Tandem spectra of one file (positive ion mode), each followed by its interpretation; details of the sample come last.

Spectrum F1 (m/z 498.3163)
Top (50-100%) at m/z 184.0735 [C5H15NO4P+].
High (20-50%) at m/z 104.1076 [C5H14NO+].
Mid (5-20%) at m/z 86.0964 [C5H12N+] 125.0003 [C2H6O4P+] 185.0765.
Low (0-5%) at m/z 168.0785 [C5H15NO3P+].
Annotation: Tentatively the lipid LPC 15:0;O (C23H48NO8P, [M+H]+). Eluted at 521 s.

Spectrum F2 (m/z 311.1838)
Top (50-100%) at m/z 57.0699 [C4H9+].
High (20-50%) at m/z 55.0536 [C4H7+] 59.0492 [C3H7O+] 67.0543 [C5H7+] 69.0699 [C5H9+] 72.0807 95.0860 [C7H11+] 191.1083 209.1169 [C12H17O3+].
Mid (5-20%) at m/z 46.0649 55.0172 [C3H3O+] 58.0654 58.0744 68.0501 71.0866 72.0452 73.0277 [C3H5O2+] 79.0536 [C6H7+] 81.0694 [C6H9+] 83.0494 [C5H7O+] 83.0853 [C6H11+] 87.0450 [C4H7O2+] 91.0548 [C7H7+] 93.0690 95.0504 98.9852 105.0704 [C8H9+] 107.0857 [C8H11+] 111.0448 [C6H7O2+] 128.0613 129.0708 [C10H9+] 131.0845 153.0566 190.9617 192.9642 210.9219.
Annotation: Ion formula probably C17H27O5+. The call may need more than this one scan. Eluted at 524 s.

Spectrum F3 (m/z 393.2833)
Top (50-100%) at m/z 376.2603 [C21H34N3O3+].
High (20-50%) at m/z 57.0697 [C4H9+] 209.1289 [C11H17N2O2+] 292.2022 [C16H26N3O2+] 293.1862 [C16H25N2O3+] 302.1861 377.2629.
Mid (5-20%) at m/z 55.0542 [C4H7+] 69.0703 [C5H9+] 81.0696 [C6H9+] 218.1296 [C12H16N3O+] 275.1768 [C16H23N2O2+] 303.1900 358.2482 [C21H32N3O2+].
Low (0-5%) at m/z 95.0849 [C7H11+] 294.1889.
Annotation: Tentatively CC(C)(C)C(=O)Nc1cc(NC(=O)C(C)(C)C)cc(NC(=O)C(C)(C)C)c1 (C21H33N3O3, [M+NH4]+). Likely class: Benzene and substituted derivatives. Eluted at 532 s.
Chance of each structure for C21H33N3O3 [M+NH4]+: 0.63 CC(C)(C)C(=O)Nc1cc(NC(=O)C(C)(C)C)cc(NC(=O)C(C)(C)C)c1 | 0.05 N-[3,5-bis(2-methylbutanoylamino)phenyl]-2-methylbutanamide, CCC(C)C(=O)Nc1cc(NC(=O)C(C)CC)cc(NC(=O)C(C)CC)c1 | 0.32 something else

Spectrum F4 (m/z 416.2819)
Top (50-100%) at m/z 126.0221 [C2H8NO3S+].
High (20-50%) at m/z 55.0541 [C4H7+] 67.0542 [C5H7+] 81.0698 [C6H9+] 95.0858 [C7H11+].
Mid (5-20%) at m/z 57.0703 [C4H9+] 69.0697 [C5H9+] 70.0652 [C4H8N+] 79.0542 [C6H7+] 83.0861 [C6H11+] 93.0697 [C7H9+] 107.0867 108.0123 [C2H6NO2S+] 109.1010 [C8H13+] 121.1014 [C9H13+] 123.1170 [C9H15+] 133.1022 [C10H13+] 135.1169 [C10H15+] 414.3355.
Low (0-5%) at m/z 72.0806 [C4H10N+] 97.1005 [C7H13+] 119.0861 [C9H11+].
Annotation: C22H42NO4S+; most likely C22H41NO4S as [M+H]+. No structure assigned. Likely class: Fatty Acyls. Eluted at 534 s.

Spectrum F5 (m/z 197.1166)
Top (50-100%) at m/z 55.0178 [C3H3O+] 55.0543 [C4H7+] 67.0541 [C5H7+] 108.0532.
High (20-50%) at m/z 45.0343 [C2H5O+] 56.9644 57.0704 [C4H9+] 58.0648 65.0387 [C5H5+] 79.0541 [C6H7+] 81.0698 [C6H9+] 91.0545 [C7H7+] 95.0495 [C6H7O+] 107.0503 [C7H7O+] 136.0482.
Mid (5-20%) at m/z 53.0387 [C4H5+] 55.9350 56.0212 59.0488 [C3H7O+] 59.0726 68.0579 69.0333 [C4H5O+] 69.0701 [C5H9+] 71.0499 [C4H7O+] 77.0384 [C6H5+] 85.0643 [C5H9O+] 85.9457 92.0587 93.0703 [C7H9+] 99.0447 [C5H7O2+] 105.0700 [C8H9+] 111.0438 [C6H7O2+] 119.0859 [C9H11+] 123.0465 126.9691 128.0627.
Annotation: Ion formula probably C11H17O3+. Eluted at 536 s.

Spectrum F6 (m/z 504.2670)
Top (50-100%) at m/z 184.0735 461.2270 [C20H39NaO8P+].
High (20-50%) at m/z 69.0698 [C5H9+] 81.0702 [C6H9+] 168.0781 381.2620 [C20H38NaO5+] 462.2303.
Mid (5-20%) at m/z 55.0546 [C4H7+] 57.0704 [C4H9+] 67.0541 [C5H7+] 71.0849 [C5H11+] 72.0802 [C4H10N+] 74.0602 [C3H8NO+] 75.0434 [C3H7O2+] 83.0849 [C6H11+] 85.1019 [C6H13+] 86.0950 95.0847 [C7H11+] 97.0648 [C6H9O+] 97.1018 [C7H13+] 98.9840 102.0569 103.0398 [C4H7O3+] 104.1070 [C5H14NO+] 107.0864 [C8H11+] 109.0999 145.9985 [C2H6NNaO3P+] 150.0670 155.0135 176.9964 195.0035 [C3H9NaO6P+] 341.2646 363.2540 364.2493 [C21H34NO4+] 443.2188 [C20H37NaO7P+] 444.2197.
Annotation: Ion formula probably C22H44NNaO8P+. Eluted at 547 s.

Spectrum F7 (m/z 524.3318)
Top (50-100%) at m/z 104.1073 [C5H14NO+] 184.0733 [C5H15NO4P+].
Mid (5-20%) at m/z 86.0965 [C5H12N+] 124.9999 [C2H6O4P+] 185.0768.
Low (0-5%) at m/z 60.0810 [C3H10N+] 105.1106.
Annotation: C25H51NO8P+; most likely C25H50NO8P as [M+H]+. No structure assigned. Likely class: Glycerophospholipids. Eluted at 549 s.

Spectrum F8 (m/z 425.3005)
Top (50-100%) at m/z 57.0700 [C4H9+] 71.0855 [C5H11+] 98.9847 [H4O4P+].
High (20-50%) at m/z 57.0336 [C3H5O+] 69.0697 [C5H9+] 75.0440 [C3H7O2+] 85.1009 [C6H13+].
Mid (5-20%) at m/z 45.0335 [C2H5O+] 55.0544 [C4H7+] 56.0493 59.0491 [C3H7O+] 60.0448 67.0538 [C5H7+] 72.0807 81.0702 [C6H9+] 83.0855 [C6H11+] 86.0964 91.0541 [C7H7+] 93.0688 95.0859 [C7H11+] 101.0601 [C5H9O2+] 114.0665 116.9953 128.1431 140.0121 155.0096 [C3H8O5P+] 184.0737 252.2334.
Low (0-5%) at m/z 58.0735 76.0475 97.1008 [C7H13+] 105.0694 [C8H9+] 109.1018 [C8H13+] 157.1023 [C12H13+].
Annotation: Probably LPA O-18:0, C21H45O6P, as [M+H]+. Eluted at 555 s.

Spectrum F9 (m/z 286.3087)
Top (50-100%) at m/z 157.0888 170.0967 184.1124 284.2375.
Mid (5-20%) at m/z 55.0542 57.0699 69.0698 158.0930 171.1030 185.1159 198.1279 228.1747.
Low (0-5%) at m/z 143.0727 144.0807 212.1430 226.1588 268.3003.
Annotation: Ion formula probably C18H40NO+. Much of the strong signal is not assigned to this ion. Eluted at 559 s.

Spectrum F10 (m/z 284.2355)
Top (50-100%) at m/z 157.0888 [C11H11N+•] 170.0966 [C12H12N+] 184.1125 [C13H14N+] 284.2375 [precursor].
Mid (5-20%) at m/z 55.0542 [C4H7+] 57.0700 [C4H9+] 69.0699 [C5H9+] 158.0930 171.1033 185.1157 198.1278 [C14H16N+] 212.1434 [C15H18N+] 228.1750 [C16H22N+].
Low (0-5%) at m/z 58.0652 [C3H8N+] 144.0807 [C10H10N+] 226.1601 [C16H20N+].
Annotation: C20H30N+; most likely C20H29N as [M+H]+. No structure assigned. Likely class: Quinolines and derivatives. Eluted at 562 s.

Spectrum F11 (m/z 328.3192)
Top (50-100%) at m/z 57.0700 [C4H9+] 269.2476 [C17H33O2+].
High (20-50%) at m/z 55.0542 [C4H7+] 56.0494 [C3H6N+] 71.0854 [C5H11+] 74.0599 [C3H8NO+] 270.2517 312.3262.
Mid (5-20%) at m/z 58.0653 [C3H8N+] 59.0486 [C3H7O+] 67.0542 [C5H7+] 69.0701 [C5H9+] 70.0645 [C4H8N+] 81.0699 [C6H9+] 83.0856 [C6H11+] 85.1008 [C6H13+] 86.0964 [C5H12N+] 95.0857 [C7H11+] 97.1014 [C7H13+] 98.9836 109.1016 [C8H13+] 184.0733.
Low (0-5%) at m/z 62.0592 [C2H8NO+] 84.0810 [C5H10N+] 313.3309.
Annotation: C20H42NO2+; most likely C20H42NO2 as [M]+. No structure assigned. Eluted at 570 s.
Chance of each structure for C20H42NO2 [M]+: 0.33 trimethyl(2-pentadecanoyloxyethyl)azanium, CCCCCCCCCCCCCCC(=O)OCC[N+](C)(C)C | 0.67 something else

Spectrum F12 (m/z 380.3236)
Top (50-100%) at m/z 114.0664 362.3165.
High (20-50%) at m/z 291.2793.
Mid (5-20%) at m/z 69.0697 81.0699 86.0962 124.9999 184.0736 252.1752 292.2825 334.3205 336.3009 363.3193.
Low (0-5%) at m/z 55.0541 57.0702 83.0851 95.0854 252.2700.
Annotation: Mass differences fit H2O to 362.3165. Candidate ion formulas, none certain: C22H42N3O2+ (74% of fragment height). If right, neutral C22H41N3O2, [M+H]+. Assuming C22H42N3O2+: fragment formulas: 362.3165 C22H40N3O+, 336.3009 C20H38N3O+, 334.3205 C21H40N3+, 291.2793 C19H35N2+, 252.2700 C17H34N+, 114.0664 C4H8N3O+, 95.0854 C7H11+, 86.0962 C5H12N+, 83.0851 C6H11+, 81.0699 C6H9+, 69.0697 C5H9+, 57.0702 C4H9+, 55.0541 C4H7+. Eluted at 583 s.

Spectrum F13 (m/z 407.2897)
Top (50-100%) at m/z 98.9844 [H4O4P+].
High (20-50%) at m/z 57.0338 [C3H5O+] 57.0700 [C4H9+] 155.0103 [C3H8O5P+].
Mid (5-20%) at m/z 69.0698 [C5H9+] 71.0856 [C5H11+] 86.0966 116.9949 140.0102 184.0737.
Low (0-5%) at m/z 83.0854 [C6H11+] 95.0607 125.0001 [C2H6O4P+].
Annotation: C21H44O5P+; most likely C21H43O5P as [M+H]+. No structure assigned. Likely class: Organic phosphoric acids and derivatives. Eluted at 593 s.
Chance of each structure for C21H43O5P [M+H]+: 0.24 CCCCCCCCCCCCCCCCCCOCC1COP(=O)(O)O1 | 0.05 CCCCCCCCCCCCCCCCCCOP1(=O)OCC(CO)O1 (in silico) | 0.71 something else

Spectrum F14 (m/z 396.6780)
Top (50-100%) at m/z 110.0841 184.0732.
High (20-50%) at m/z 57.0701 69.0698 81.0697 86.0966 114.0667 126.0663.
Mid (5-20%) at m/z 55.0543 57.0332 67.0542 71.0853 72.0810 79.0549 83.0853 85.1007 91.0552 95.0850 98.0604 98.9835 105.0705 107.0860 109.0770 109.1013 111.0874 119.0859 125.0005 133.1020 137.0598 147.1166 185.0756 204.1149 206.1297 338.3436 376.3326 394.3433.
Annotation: Fragments with one fitting formula: 147.1166 C11H15+, 133.1020 C10H13+, 126.0663 C5H8N3O+, 119.0859 C9H11+, 109.1013 C8H13+, 107.0860 C8H11+, 105.0705 C8H9+, 98.0604 C5H8NO+, 95.0850 C7H11+, 86.0966 C5H12N+, 85.1007 C6H13+, 83.0853 C6H11+, 81.0697 C6H9+, 79.0549 C6H7+, 72.0810 C4H10N+, 71.0853 C5H11+, 69.0698 C5H9+, 67.0542 C5H7+, 57.0701 C4H9+, 57.0332 C3H5O+, 55.0543 C4H7+. Eluted at 594 s.

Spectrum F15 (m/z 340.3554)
Top (50-100%) at m/z 55.0543 [C4H7+] 57.0697 [C4H9+] 69.0699 [C5H9+] 81.0697 [C6H9+].
High (20-50%) at m/z 58.0652 [C3H8N+] 67.0544 [C5H7+] 71.0855 [C5H11+] 83.0857 [C6H11+] 93.0693 [C7H9+] 95.0610 95.0862 [C7H11+] 97.1015 [C7H13+] 282.3149 [C19H40N+].
Mid (5-20%) at m/z 56.0489 [C3H6N+] 57.0331 [C3H5O+] 60.0445 [C2H6NO+] 62.0600 [C2H8NO+] 70.0655 [C4H8N+] 71.0491 [C4H7O+] 74.0599 [C3H8NO+] 84.0818 [C5H10N+] 85.1010 [C6H13+] 91.0541 93.0364 105.0344 105.0706 107.0477 107.0868 109.1015 [C8H13+] 121.1012 [C9H13+] 156.1376 [C9H18NO+] 184.0727 203.1070 219.1727 283.3182 340.3596 [precursor].
Annotation: Ion formula probably C22H46NO+. Eluted at 617 s.
Chance of each structure for C22H45NO [M+H]+: 0.20 Docosanamide, CCCCCCCCCCCCCCCCCCCCCC(N)=O | 0.80 something else

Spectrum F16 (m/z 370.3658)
Top (50-100%) at m/z 311.2944 [C20H39O2+].
High (20-50%) at m/z 55.0543 [C4H7+] 56.0495 [C3H6N+] 57.0700 [C4H9+] 67.0542 [C5H7+] 69.0699 [C5H9+] 71.0853 [C5H11+] 81.0700 [C6H9+] 83.0854 [C6H11+] 95.0857 [C7H11+] 312.2986.
Mid (5-20%) at m/z 58.0290 [C2H4NO+] 60.0445 [C2H6NO+] 70.0651 [C4H8N+] 74.0599 [C3H8NO+] 79.0541 [C6H7+] 82.0651 [C5H8N+] 85.1011 [C6H13+] 86.0604 [C4H8NO+] 86.0965 [C5H12N+] 93.0698 [C7H9+] 96.0811 [C6H10N+] 97.1013 [C7H13+] 109.1014 [C8H13+] 115.0867 322.3474 [C22H44N+] 334.3467 [C23H44N+] 352.3579 [C23H46NO+] 353.3613.
Low (0-5%) at m/z 91.0551 [C7H7+] 121.1016 [C9H13+].
Annotation: Tentatively the lipid SPB 23:1;O2 (C23H47NO2, [M+H]+). Eluted at 619 s.

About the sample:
Species: Scopalina hapalia
Extract: dichloromethane-methanol (1:1) crude extract
Method: UHPLC-HRMS/MS positive mode
Material: marine sponge
Project: Scopalina crude extracts
Tags: Marine sponge
